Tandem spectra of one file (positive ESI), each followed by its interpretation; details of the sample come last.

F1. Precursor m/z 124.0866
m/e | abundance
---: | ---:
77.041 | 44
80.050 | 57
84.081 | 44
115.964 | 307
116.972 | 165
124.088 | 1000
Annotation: Tentative composition C6H10N3+. This scan alone may not settle the call. Observed at 7.7 min.

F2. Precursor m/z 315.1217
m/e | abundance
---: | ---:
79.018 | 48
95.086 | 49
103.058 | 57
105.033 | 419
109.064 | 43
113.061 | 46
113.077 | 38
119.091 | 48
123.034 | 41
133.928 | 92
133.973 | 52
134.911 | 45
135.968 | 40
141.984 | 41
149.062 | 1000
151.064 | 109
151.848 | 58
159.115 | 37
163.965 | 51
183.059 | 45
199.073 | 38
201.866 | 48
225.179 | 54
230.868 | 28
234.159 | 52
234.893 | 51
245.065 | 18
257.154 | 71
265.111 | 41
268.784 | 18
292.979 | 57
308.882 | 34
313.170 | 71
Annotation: Ion formula C18H19O5+; adduct and structure open. This scan alone may not settle the call. Some main peaks are unassigned, so the spectrum may be mixed. Observed at 7.7 min.

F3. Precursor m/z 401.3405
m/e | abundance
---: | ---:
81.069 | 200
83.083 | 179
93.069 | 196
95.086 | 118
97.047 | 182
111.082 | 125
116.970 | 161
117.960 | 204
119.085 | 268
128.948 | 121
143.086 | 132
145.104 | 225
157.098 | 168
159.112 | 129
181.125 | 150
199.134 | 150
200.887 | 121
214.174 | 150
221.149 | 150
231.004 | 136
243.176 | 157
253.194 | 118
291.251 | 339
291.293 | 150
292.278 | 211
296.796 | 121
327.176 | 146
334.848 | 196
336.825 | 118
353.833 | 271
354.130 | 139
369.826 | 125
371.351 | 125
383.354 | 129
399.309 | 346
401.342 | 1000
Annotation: Ion formula C27H45O2+; adduct and structure open. This scan alone may not settle the call. Some main peaks are unassigned, so the spectrum may be mixed. Observed at 7.8 min.

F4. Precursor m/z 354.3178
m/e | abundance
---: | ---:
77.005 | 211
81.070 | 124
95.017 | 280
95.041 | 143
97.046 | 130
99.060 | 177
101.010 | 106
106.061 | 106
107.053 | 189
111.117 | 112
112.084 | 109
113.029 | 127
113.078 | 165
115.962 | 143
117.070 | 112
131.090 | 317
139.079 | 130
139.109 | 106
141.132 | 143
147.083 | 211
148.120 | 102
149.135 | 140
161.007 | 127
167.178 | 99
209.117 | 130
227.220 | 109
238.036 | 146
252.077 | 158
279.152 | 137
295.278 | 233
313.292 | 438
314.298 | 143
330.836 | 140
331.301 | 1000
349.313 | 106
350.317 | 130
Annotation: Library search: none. No confident formula. By mass alone: 81.070 C6H9+. Observed at 7.8 min.

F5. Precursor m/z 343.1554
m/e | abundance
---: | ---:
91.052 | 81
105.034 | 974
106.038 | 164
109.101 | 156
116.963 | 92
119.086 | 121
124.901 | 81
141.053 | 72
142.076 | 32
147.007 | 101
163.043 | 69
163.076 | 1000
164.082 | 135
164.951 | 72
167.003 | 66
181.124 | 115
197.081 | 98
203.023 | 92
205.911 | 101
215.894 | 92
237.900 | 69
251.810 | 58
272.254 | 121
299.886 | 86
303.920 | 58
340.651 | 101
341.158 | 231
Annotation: Ion formula C20H23O5+; adduct and structure open. This scan alone may not settle the call. Observed at 7.8 min.

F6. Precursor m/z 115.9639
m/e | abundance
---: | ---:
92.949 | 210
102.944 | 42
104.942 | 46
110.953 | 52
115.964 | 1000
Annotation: Reads as inorganic or metal-containing ion. Observed at 7.9 min.

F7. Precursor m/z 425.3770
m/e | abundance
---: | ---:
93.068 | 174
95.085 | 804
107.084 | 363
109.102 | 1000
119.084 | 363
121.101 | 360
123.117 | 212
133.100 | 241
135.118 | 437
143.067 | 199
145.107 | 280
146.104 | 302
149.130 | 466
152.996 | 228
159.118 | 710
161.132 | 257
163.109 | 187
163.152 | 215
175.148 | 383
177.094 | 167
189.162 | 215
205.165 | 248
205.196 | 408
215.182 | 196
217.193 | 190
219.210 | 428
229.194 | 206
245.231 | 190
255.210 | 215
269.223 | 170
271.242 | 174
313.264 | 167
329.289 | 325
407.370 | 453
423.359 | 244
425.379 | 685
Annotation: Tentative composition C30H49O+. Observed at 7.9 min.

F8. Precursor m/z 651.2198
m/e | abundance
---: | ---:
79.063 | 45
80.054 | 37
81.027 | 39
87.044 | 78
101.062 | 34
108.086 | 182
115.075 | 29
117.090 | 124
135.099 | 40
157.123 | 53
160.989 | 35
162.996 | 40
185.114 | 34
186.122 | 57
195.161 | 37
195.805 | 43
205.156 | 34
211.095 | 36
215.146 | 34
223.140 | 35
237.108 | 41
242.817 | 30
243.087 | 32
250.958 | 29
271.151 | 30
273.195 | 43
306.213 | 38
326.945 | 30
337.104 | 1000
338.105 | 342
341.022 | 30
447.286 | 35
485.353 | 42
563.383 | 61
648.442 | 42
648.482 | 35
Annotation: Tentative composition C36H36NaO10+. Observed at 7.9 min.
Assigned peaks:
- m/z 87.044 C4H7O2+
- m/z 117.090 C6H13O2+
- m/z 157.123 C9H17O2+
- m/z 337.104 C18H18NaO5+

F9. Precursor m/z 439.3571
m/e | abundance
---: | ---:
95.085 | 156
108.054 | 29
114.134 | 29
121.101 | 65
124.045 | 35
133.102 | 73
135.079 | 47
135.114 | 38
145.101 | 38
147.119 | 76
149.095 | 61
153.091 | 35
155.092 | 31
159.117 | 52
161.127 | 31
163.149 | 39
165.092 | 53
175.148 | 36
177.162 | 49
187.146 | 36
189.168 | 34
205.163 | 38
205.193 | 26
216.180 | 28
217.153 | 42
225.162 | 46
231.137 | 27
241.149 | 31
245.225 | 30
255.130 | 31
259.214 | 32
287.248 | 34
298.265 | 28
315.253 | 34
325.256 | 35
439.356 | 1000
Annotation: Ion formula C30H47O2+; adduct and structure open. Observed at 8.0 min.

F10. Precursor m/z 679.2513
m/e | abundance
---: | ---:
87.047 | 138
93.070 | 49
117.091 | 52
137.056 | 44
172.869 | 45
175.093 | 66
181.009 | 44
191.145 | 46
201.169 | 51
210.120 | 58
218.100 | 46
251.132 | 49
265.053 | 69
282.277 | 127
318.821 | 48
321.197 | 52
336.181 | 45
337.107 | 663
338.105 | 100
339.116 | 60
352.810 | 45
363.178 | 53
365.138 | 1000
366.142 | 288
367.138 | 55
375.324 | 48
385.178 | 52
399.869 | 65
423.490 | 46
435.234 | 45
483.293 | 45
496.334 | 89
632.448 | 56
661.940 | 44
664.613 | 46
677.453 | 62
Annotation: Tentative composition C36H35N6O8+. This scan alone may not settle the call. Observed at 8.0 min.
Assigned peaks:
- m/z 93.070 C7H9+
- m/z 117.091 C6H13O2+
- m/z 137.056 C3H9N2O4+
- m/z 181.009 C3H5N2O7+
- m/z 336.181 C19H22N5O+
- m/z 339.116 C27H15+

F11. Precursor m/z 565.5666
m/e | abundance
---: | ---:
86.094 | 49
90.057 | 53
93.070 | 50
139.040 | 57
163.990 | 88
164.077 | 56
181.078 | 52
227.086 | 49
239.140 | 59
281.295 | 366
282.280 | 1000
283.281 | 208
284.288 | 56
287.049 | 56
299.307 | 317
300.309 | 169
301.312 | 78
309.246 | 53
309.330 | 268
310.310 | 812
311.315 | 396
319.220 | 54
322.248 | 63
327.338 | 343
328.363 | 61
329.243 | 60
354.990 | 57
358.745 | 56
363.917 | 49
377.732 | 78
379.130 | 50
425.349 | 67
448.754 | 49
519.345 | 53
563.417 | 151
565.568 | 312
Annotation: Ion formula C36H73N2O2+; adduct and structure open. This scan alone may not settle the call. Observed at 8.0 min.

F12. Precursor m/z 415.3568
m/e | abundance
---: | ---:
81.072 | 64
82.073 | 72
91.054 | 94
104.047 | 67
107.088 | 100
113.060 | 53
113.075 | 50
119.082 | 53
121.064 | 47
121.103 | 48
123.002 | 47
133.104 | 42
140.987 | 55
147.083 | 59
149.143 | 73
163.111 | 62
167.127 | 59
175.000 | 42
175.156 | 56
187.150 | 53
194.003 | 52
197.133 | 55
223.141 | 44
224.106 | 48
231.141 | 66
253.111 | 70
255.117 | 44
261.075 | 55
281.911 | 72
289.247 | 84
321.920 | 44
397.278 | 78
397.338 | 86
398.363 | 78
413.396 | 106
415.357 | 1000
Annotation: Ion formula C28H47O2+; adduct and structure open. This scan alone may not settle the call. Observed at 8.0 min.

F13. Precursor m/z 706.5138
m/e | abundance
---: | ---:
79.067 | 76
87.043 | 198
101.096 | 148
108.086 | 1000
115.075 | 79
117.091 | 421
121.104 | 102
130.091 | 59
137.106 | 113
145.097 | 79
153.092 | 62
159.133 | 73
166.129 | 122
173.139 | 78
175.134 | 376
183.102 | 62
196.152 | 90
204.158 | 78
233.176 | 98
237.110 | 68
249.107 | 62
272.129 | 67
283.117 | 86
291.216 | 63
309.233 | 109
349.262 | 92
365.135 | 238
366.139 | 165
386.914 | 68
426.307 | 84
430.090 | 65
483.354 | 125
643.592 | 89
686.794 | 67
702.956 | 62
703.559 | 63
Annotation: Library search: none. No confident formula. By mass alone: 145.097 C6H13N2O2+, 117.091 C6H13O2+, 115.075 C6H11O2+, 101.096 C6H13O+, 87.043 C4H7O2+. Observed at 8.1 min.

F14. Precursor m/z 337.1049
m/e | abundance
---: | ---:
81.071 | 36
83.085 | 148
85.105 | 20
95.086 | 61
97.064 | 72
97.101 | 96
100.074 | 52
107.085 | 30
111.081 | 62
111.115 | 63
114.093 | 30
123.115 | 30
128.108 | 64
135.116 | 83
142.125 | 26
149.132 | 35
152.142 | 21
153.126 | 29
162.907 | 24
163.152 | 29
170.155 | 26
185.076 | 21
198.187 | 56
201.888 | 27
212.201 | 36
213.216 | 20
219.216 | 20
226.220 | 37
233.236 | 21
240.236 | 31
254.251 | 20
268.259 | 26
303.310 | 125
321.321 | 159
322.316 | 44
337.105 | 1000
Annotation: Tentative composition C18H18NaO5+. This scan alone may not settle the call. Observed at 8.1 min.

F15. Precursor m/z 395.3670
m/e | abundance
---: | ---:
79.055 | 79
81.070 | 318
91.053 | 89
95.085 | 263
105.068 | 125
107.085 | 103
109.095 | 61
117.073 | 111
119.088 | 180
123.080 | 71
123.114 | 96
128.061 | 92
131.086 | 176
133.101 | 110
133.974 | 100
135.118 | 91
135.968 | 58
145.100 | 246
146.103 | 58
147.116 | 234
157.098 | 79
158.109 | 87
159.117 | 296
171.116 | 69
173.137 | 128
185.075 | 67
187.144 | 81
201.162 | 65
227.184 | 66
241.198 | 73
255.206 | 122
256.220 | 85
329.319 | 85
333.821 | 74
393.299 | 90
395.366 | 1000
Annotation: Ion formula C29H47+; adduct and structure open. This scan alone may not settle the call. Observed at 8.1 min.

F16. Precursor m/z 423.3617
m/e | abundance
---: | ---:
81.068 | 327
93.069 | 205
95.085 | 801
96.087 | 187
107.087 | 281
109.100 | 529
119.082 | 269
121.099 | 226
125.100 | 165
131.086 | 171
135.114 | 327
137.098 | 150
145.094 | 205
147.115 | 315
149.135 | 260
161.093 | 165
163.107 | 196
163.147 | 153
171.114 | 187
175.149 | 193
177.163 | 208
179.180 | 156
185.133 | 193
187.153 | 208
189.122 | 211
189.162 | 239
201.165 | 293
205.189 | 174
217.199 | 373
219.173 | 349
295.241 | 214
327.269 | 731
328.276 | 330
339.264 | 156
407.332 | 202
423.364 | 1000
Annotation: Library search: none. No confident formula. By mass alone: 163.147 C12H19+, 163.107 C6H15N2O3+, 119.082 C4H11N2O2+, 95.085 C7H11+. Observed at 8.1 min.

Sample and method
Organism or sample type: Homo sapiens
Instrument: maXis
Preparation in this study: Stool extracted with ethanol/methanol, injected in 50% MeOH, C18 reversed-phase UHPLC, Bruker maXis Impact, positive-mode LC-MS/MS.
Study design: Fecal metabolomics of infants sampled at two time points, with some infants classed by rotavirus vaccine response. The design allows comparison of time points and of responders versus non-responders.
Extract: ethanol extraction
Material: stool
Recent antibiotic use: <6 months
Dataset: CMI - UVA Fecal Metabolomics 10.11.2018
